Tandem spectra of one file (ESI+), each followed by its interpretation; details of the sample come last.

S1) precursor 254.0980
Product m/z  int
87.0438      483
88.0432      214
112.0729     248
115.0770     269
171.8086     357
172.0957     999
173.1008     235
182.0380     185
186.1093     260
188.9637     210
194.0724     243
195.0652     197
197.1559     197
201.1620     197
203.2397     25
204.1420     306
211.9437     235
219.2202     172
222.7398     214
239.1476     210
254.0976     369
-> Best ion formula, uncertain: C10H17NNaO5+. This scan alone may not settle the call. Some main peaks are unassigned, so the spectrum may be mixed. It comes off at 7.3 min.

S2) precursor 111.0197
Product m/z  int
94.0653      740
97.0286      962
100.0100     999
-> Best ion formula, uncertain: C2H8O3P+. This scan alone may not settle the call. It comes off at 7.3 min.

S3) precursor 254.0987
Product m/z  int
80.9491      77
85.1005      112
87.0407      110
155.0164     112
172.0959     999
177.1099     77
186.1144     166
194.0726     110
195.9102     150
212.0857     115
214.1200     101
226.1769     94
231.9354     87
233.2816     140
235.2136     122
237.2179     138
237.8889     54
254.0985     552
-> Best ion formula, uncertain: C10H17NNaO5+. This scan alone may not settle the call. It comes off at 7.3 min.

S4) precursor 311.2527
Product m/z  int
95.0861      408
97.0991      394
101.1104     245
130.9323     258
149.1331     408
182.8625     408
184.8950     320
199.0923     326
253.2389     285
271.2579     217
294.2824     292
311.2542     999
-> The ion is C17H36NaO3+. This ion alone may not settle the call. It comes off at 7.3 min.

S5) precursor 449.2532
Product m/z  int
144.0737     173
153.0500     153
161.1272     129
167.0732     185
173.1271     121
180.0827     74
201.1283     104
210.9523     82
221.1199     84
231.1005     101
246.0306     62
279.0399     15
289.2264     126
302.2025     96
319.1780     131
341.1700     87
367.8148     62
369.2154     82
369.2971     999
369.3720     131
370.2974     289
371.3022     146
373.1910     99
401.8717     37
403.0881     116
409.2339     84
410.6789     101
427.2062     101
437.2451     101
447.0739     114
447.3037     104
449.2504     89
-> Best ion formula, uncertain: C20H42NaO7S+. Some main peaks are unassigned, so the spectrum may be mixed. It comes off at 7.3 min.

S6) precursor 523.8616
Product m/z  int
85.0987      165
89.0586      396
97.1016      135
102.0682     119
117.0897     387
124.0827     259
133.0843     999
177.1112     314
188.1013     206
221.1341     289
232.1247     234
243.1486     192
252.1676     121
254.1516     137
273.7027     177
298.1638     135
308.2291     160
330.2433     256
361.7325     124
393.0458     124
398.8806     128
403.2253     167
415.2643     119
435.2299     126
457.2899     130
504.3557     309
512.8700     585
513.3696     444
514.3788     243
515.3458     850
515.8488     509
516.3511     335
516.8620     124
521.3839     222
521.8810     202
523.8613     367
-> Low-mass fragments fit 97.1016 C7H13+, 89.0586 C4H9O2+. No formula scored well. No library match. It comes off at 7.3 min.

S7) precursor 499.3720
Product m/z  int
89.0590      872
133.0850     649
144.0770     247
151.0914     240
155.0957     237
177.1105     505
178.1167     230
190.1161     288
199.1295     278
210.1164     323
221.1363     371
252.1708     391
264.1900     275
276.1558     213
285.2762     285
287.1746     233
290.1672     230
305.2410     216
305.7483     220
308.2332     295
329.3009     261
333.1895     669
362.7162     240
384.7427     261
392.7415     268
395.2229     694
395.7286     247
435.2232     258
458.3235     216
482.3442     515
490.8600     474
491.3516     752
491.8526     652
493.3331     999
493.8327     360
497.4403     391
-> Neutral losses: NH3 to 482.3442. Low-mass fragments fit 89.0590 C4H9O2+. No formula scored well. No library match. It comes off at 7.4 min.

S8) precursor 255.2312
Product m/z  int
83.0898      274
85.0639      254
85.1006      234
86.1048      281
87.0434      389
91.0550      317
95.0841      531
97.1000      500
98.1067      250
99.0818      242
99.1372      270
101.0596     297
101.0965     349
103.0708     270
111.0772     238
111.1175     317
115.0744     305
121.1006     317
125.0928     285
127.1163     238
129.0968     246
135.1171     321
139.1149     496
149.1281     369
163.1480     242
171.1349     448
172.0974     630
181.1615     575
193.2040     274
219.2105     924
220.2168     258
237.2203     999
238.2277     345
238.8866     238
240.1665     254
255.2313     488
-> The ion is C16H31O2+. It comes off at 7.4 min.

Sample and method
Organism or sample type: Homo sapiens
Mass spectrometer: maXis
Time: week 0
Method: C18 positive ESI, maXis Q-TOF
Treatment: personal products before study
Material: skin swab, Arm
Clinical group: healthy
Dataset: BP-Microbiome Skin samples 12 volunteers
